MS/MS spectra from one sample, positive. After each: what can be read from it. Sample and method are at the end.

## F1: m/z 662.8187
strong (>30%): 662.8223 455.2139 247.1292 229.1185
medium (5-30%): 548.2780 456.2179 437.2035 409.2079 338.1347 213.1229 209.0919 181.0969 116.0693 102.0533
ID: By mass alone: 116.0693 C5H10NO2+, 102.0533 C4H8NO2+. No confident formula. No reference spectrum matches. Retention time: 4.1 min.

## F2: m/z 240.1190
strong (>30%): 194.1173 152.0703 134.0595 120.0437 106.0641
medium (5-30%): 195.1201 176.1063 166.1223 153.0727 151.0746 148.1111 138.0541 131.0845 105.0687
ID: Ion C12H18NO4+, likely [M+H]+ of C12H17NO4; structure open. A better scan would help confirm this. Retention time: 4.2 min.
Peak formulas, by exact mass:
  m/z 194.1173 C11H16NO2+ loss of CH2O2
  m/z 176.1063 C11H14NO+ loss of CH2O2 + H2O
  m/z 166.1223 C10H16NO+ loss of C2H2O3
  m/z 152.0703 C8H10NO2+ loss of C4H8O2
  m/z 151.0746 C9H11O2+ loss of C3H7NO2
  m/z 148.1111 C10H14N+ loss of C2H4O4
  m/z 138.0541 C7H8NO2+
  m/z 134.0595 C8H8NO+
  m/z 131.0845 C10H11+
  m/z 120.0437 C7H6NO+
  m/z 106.0641 C7H8N+
  m/z 105.0687 C8H9+
Chance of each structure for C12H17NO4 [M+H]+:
  CC1=C(C(=O)O)C(C(C)C)C(C(=O)O)=C(C)N1 (0.13)
  CCCC1C(C(=O)O)=C(C)NC(C)=C1C(=O)O (0.08)
  something else (0.79)

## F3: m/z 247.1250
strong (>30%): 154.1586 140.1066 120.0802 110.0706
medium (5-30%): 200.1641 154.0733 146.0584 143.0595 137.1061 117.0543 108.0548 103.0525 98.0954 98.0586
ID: By mass alone: 98.0954 C6H12N+. No confident formula. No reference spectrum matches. Retention time: 4.2 min.

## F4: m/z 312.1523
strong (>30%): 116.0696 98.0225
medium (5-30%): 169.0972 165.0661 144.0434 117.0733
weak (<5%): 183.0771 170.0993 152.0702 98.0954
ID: Ion C14H22N3O5+, likely [M+H]+ of C14H21N3O5; structure open. Class: Carboxylic acids and derivatives. Retention time: 4.3 min.
Peak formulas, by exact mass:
  m/z 169.0972 C8H13N2O2+
  m/z 165.0661 C8H9N2O2+
  m/z 144.0434 C9H6NO+
  m/z 116.0696 C5H10NO2+
  m/z 98.0225 C4H4NO2+

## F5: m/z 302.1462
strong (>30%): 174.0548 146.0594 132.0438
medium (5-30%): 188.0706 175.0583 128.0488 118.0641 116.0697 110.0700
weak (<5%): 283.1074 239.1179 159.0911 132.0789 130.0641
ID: [M+H]+ of C16H19N3O3; a weak lead is trp-pro, NC(Cc1c[nH]c2ccccc12)C(=O)N1CCCC1C(=O)O or something close to it. A better scan would help confirm this. Retention time: 4.3 min.
Peak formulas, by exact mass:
  m/z 188.0706 C11H10NO2+
  m/z 174.0548 C10H8NO2+
  m/z 146.0594 C9H8NO+
  m/z 132.0438 C8H6NO+
  m/z 130.0641 C9H8N+
  m/z 128.0488 C9H6N+
  m/z 118.0641 C8H8N+
  m/z 116.0697 C5H10NO2+
  m/z 110.0700 C5H8N3+
Chance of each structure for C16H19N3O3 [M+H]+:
  trp-pro, NC(Cc1c[nH]c2ccccc12)C(=O)N1CCCC1C(=O)O (0.61)
  something else (0.39)

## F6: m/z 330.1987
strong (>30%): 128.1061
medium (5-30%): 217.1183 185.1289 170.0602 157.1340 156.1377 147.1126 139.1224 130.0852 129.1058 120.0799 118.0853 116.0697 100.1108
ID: Tentative composition C15H28N3O5+. Retention time: 4.3 min.
Peak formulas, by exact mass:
  m/z 217.1183 C9H17N2O4+
  m/z 185.1289 C9H17N2O2+
  m/z 170.0602 C11H8NO+
  m/z 157.1340 C8H17N2O+
  m/z 156.1377 C9H18NO+
  m/z 147.1126 C6H15N2O2+
  m/z 139.1224 C8H15N2+
  m/z 130.0852 C6H12NO2+
  m/z 128.1061 C7H14NO+
  m/z 120.0799 C8H10N+
  m/z 118.0853 C5H12NO2+
  m/z 116.0697 C5H10NO2+
  m/z 100.1108 C6H14N+

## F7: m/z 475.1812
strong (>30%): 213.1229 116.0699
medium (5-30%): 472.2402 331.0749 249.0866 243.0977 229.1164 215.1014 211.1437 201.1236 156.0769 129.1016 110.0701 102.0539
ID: By mass alone: 116.0699 C5H10NO2+, 102.0539 C4H8NO2+. No confident formula. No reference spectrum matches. Retention time: 4.3 min.

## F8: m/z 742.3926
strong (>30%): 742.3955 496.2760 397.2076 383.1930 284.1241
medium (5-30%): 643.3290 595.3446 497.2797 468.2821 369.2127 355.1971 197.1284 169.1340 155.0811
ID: [M+H]+ of C33H55N7O12; a weak lead is CCC(C)C(NC(=O)C(CCC(=O)O)NC(=O)CNC(=O)C1CCCN1C(=O)C(N)C(C)C)C(=O)NC(C(=O)NC(CCC(=O)O)C(=O)O)C(C)C or something close to it. Retention time: 4.4 min.
Peak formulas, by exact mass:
  m/z 742.3955 C33H56N7O12+ (precursor)
  m/z 643.3290 C28H47N6O11+ loss of C5H9NO
  m/z 197.1284 C10H17N2O2+
  m/z 169.1340 C9H17N2O+
  m/z 155.0811 C7H11N2O2+
Chance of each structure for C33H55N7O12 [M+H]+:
  CCC(C)C(NC(=O)C(CCC(=O)O)NC(=O)CNC(=O)C1CCCN1C(=O)C(N)C(C)C)C(=O)NC(C(=O)NC(CCC(=O)O)C(=O)O)C(C)C (0.53)
  CC(C)CC(NC(=O)C(CCC(=O)O)NC(=O)CNC(=O)C1CCCN1C(=O)C(N)C(C)C)C(=O)NC(C(=O)NC(CCC(=O)O)C(=O)O)C(C)C (in silico) (0.03)
  something else (0.44)

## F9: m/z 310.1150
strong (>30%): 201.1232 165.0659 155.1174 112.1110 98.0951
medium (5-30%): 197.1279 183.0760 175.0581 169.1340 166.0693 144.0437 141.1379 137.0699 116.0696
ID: By mass alone: 141.1379 C8H17N2+, 116.0696 C5H10NO2+, 112.1110 C7H14N+, 98.0951 C6H12N+. No confident formula. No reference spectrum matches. Retention time: 4.4 min.

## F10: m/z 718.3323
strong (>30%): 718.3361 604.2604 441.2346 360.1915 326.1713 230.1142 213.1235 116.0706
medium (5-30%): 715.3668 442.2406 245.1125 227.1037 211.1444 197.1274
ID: By mass alone: 116.0706 C5H10NO2+. No confident formula. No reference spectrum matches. Retention time: 4.4 min.

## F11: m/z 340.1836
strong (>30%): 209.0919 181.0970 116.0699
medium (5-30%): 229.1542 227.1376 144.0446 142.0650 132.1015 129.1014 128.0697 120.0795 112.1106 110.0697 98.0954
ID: Ion C16H26N3O5+, likely [M+H]+ of C16H25N3O5; structure open. A better scan would help confirm this. Retention time: 4.4 min.
Peak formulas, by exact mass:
  m/z 229.1542 C11H21N2O3+
  m/z 227.1376 C11H19N2O3+
  m/z 209.0919 C10H13N2O3+
  m/z 181.0970 C9H13N2O2+
  m/z 144.0446 C9H6NO+
  m/z 142.0650 C10H8N+
  m/z 132.1015 C6H14NO2+
  m/z 128.0697 C6H10NO2+
  m/z 120.0795 C8H10N+
  m/z 116.0699 C5H10NO2+
  m/z 112.1106 C7H14N+
  m/z 110.0697 C5H8N3+
  m/z 98.0954 C6H12N+

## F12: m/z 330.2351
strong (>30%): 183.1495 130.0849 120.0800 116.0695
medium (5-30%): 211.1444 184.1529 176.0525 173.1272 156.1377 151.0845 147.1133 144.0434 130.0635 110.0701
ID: By mass alone: 116.0695 C5H10NO2+. Ranked ion formulas (unconfirmed): C16H32N3O4+ 0.10. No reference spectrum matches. Retention time: 4.5 min.

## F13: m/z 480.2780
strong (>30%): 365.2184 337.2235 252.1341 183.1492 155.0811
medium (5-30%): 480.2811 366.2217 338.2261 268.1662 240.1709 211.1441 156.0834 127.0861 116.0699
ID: [M+H]+ of C23H37N5O6; a weak lead is CCC(C)C(NC(=O)C1CCCN1C(=O)CNC(=O)C1CCCN1)C(=O)N1CCCC1C(=O)O or something close to it. Class: Polypeptides. Retention time: 4.5 min.
Peak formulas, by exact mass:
  m/z 480.2811 C23H38N5O6+ (precursor)
  m/z 365.2184 C18H29N4O4+
  m/z 211.1441 C11H19N2O2+
  m/z 183.1492 C10H19N2O+
  m/z 155.0811 C7H11N2O2+
  m/z 127.0861 C6H11N2O+
  m/z 116.0699 C5H10NO2+
Chance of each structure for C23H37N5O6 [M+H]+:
  CCC(C)C(NC(=O)C1CCCN1C(=O)CNC(=O)C1CCCN1)C(=O)N1CCCC1C(=O)O (0.56)
  CC(C)CC(NC(=O)C1CCCN1C(=O)CNC(=O)C1CCCN1)C(=O)N1CCCC1C(=O)O (in silico) (0.03)
  something else (0.41)

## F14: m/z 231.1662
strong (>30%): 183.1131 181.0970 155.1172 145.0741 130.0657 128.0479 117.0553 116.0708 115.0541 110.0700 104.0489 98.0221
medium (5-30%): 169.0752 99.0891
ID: Ranked ion formulas (unconfirmed): C11H23N2O3+ 0.10. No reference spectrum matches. Retention time: 4.5 min.

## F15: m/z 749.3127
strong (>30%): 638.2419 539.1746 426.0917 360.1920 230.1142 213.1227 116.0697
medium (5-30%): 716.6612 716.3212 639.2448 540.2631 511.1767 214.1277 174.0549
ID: By mass alone: 116.0697 C5H10NO2+. No confident formula. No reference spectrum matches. Retention time: 4.6 min.

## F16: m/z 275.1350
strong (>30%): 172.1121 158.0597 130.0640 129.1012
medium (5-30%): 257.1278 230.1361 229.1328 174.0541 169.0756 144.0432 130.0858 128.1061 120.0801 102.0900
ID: Ranked ion formulas (unconfirmed): C15H19N2O3+ 0.49. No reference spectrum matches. Retention time: 4.6 min.

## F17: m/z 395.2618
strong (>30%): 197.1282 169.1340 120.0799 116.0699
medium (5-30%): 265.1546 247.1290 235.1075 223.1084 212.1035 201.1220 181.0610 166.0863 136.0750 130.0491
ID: By mass alone: 116.0699 C5H10NO2+. Ranked ion formulas (unconfirmed): C20H35N4O4+ 0.11. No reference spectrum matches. Retention time: 4.6 min.

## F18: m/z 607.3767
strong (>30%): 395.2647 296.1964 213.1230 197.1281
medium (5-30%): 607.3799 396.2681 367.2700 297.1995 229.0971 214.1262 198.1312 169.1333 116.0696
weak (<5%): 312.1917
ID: [M+H]+ of C30H50N6O7; a weak lead is CC(C)C(NC(=O)C1CCCN1)C(=O)NC(C(=O)NC(C(=O)N1CCCC1C(=O)N1CCCC1C(=O)O)C(C)C)C(C)C or something close to it. Class: Polypeptides. Retention time: 4.7 min.
Peak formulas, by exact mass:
  m/z 607.3799 C30H51N6O7+ (precursor)
  m/z 229.0971 C13H13N2O2+
  m/z 213.1230 C10H17N2O3+
  m/z 197.1281 C10H17N2O2+
  m/z 169.1333 C9H17N2O+
  m/z 116.0696 C5H10NO2+
Chance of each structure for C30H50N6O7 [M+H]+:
  CC(C)C(NC(=O)C1CCCN1)C(=O)NC(C(=O)NC(C(=O)N1CCCC1C(=O)N1CCCC1C(=O)O)C(C)C)C(C)C (0.65)
  CC(C)C(N)C(=O)N1CCCC1C(=O)NC(C(=O)NC(C(=O)N1CCCC1C(=O)N1CCCC1C(=O)O)C(C)C)C(C)C (in silico) (0.04)
  something else (0.31)

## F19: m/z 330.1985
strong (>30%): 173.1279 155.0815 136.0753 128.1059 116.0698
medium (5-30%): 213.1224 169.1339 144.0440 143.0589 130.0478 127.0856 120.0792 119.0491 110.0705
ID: Tentative composition C15H28N3O5+. A better scan would help confirm this. Retention time: 4.7 min.
Peak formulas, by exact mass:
  m/z 213.1224 C10H17N2O3+
  m/z 173.1279 C8H17N2O2+
  m/z 169.1339 C9H17N2O+
  m/z 155.0815 C7H11N2O2+
  m/z 144.0440 C9H6NO+
  m/z 143.0589 C9H7N2+
  m/z 136.0753 C8H10NO+
  m/z 130.0478 C5H8NO3+
  m/z 128.1059 C7H14NO+
  m/z 127.0856 C6H11N2O+
  m/z 120.0792 C8H10N+
  m/z 119.0491 C8H7O+
  m/z 116.0698 C5H10NO2+
  m/z 110.0705 C5H8N3+

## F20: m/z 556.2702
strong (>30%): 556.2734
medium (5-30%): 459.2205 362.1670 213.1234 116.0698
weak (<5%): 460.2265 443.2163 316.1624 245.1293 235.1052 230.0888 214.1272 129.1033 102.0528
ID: Ion C26H39N5NaO7+, likely [M+Na]+ of C26H39N5O7; structure open. Retention time: 4.7 min.
Peak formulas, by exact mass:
  m/z 556.2734 C26H39N5NaO7+ (precursor)
  m/z 116.0698 C5H10NO2+

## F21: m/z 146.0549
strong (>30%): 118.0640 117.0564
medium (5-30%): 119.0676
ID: Tentative composition C7H9NNaO+. A better scan would help confirm this. Retention time: 4.8 min.

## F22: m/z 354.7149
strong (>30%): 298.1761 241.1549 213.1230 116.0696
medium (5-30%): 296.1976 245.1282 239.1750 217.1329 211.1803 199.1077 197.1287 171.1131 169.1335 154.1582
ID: By mass alone: 154.1582 C10H20N+, 116.0696 C5H10NO2+. No confident formula. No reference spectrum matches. Retention time: 4.8 min.

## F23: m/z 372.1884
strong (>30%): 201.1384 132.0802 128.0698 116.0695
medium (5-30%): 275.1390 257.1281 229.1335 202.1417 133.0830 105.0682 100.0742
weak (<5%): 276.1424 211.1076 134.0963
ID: Tentative composition C20H26N3O4+. Retention time: 4.9 min.
Peak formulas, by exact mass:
  m/z 275.1390 C15H19N2O3+ loss of C5H7NO
  m/z 257.1281 C15H17N2O2+
  m/z 229.1335 C14H17N2O+
  m/z 201.1384 C13H17N2+
  m/z 132.0802 C9H10N+
  m/z 128.0698 C6H10NO2+
  m/z 116.0695 C5H10NO2+
  m/z 105.0682 C8H9+
  m/z 100.0742 C5H10NO+

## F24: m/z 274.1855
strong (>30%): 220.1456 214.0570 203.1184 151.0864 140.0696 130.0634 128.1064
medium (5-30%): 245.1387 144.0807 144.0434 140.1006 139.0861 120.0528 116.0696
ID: By mass alone: 116.0696 C5H10NO2+. No confident formula. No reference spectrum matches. Retention time: 4.9 min.

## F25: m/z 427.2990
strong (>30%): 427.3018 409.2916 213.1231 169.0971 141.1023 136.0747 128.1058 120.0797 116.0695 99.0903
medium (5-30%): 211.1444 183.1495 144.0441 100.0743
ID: Ion C20H39N6O4+, likely [M+H]+ of C20H38N6O4; structure open. Retention time: 4.9 min.
Peak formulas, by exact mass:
  m/z 427.3018 C20H39N6O4+ (precursor)
  m/z 409.2916 C20H37N6O3+ loss of H2O
  m/z 213.1231 C10H17N2O3+
  m/z 183.1495 C10H19N2O+
  m/z 169.0971 C8H13N2O2+
  m/z 144.0441 C9H6NO+
  m/z 141.1023 C7H13N2O+
  m/z 136.0747 C8H10NO+
  m/z 128.1058 C7H14NO+
  m/z 120.0797 C8H10N+
  m/z 116.0695 C5H10NO2+
  m/z 100.0743 C5H10NO+
  m/z 99.0903 C5H11N2+
Chance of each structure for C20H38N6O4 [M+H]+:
  leupeptin, CC(=O)NC(CC(C)C)C(=O)NC(CC(C)C)C(=O)NC(C=O)CCCNC(=N)N (0.15)
  CCC(C)C(NC(=O)C(CC(C)C)NC(C)=O)C(=O)NC1CCCN(C(=N)N)C1O (0.03)
  something else (0.82)

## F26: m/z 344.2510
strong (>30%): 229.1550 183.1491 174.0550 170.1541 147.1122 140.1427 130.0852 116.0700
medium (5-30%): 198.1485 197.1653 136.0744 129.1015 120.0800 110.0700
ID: Ion C17H34N3O4+, likely [M+H]+ of C17H33N3O4; structure open. Retention time: 5.0 min.
Peak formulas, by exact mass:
  m/z 198.1485 C11H20NO2+
  m/z 197.1653 C11H21N2O+
  m/z 183.1491 C10H19N2O+
  m/z 174.0550 C10H8NO2+
  m/z 170.1541 C10H20NO+
  m/z 147.1122 C6H15N2O2+
  m/z 140.1427 C9H18N+
  m/z 136.0744 C8H10NO+
  m/z 130.0852 C6H12NO2+
  m/z 120.0800 C8H10N+
  m/z 116.0700 C5H10NO2+
  m/z 110.0700 C5H8N3+

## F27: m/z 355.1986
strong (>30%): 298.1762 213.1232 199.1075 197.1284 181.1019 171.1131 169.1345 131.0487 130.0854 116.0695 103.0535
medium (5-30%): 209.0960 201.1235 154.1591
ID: Tentative composition C21H27N2O3+. A better scan would help confirm this. Retention time: 5.0 min.
Peak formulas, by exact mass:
  m/z 298.1762 C19H24NO2+ loss of C2H3NO
  m/z 213.1232 C10H17N2O3+
  m/z 209.0960 C15H13O+
  m/z 201.1235 C9H17N2O3+
  m/z 199.1075 C9H15N2O3+
  m/z 197.1284 C10H17N2O2+
  m/z 181.1019 C14H13+
  m/z 171.1131 C8H15N2O2+
  m/z 169.1345 C9H17N2O+
  m/z 154.1591 C10H20N+
  m/z 131.0487 C9H7O+
  m/z 130.0854 C6H12NO2+
  m/z 116.0695 C5H10NO2+
  m/z 103.0535 C8H7+

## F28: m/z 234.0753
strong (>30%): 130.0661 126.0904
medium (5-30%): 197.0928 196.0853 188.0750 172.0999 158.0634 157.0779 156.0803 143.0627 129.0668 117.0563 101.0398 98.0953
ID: Tentative composition C12H12NO4+. A better scan would help confirm this. Retention time: 5.0 min.

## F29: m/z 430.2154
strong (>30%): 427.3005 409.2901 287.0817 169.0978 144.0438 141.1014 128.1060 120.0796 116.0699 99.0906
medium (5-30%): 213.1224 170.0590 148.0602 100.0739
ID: By mass alone: 116.0699 C5H10NO2+, 99.0906 C5H11N2+. Ranked ion formulas (unconfirmed): C19H32N3O8+ 0.11. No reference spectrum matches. Retention time: 5.0 min.

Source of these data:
Source: Photorhabdus or Xenorhabdus
Mass spectrometer: impact
Preparation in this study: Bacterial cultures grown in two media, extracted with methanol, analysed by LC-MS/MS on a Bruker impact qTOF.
This injection: extract: methanol; method: Bruker impact qTOF LC-MS/MS; material: bacterial culture extract
Project: PhotoXeno Thai screen
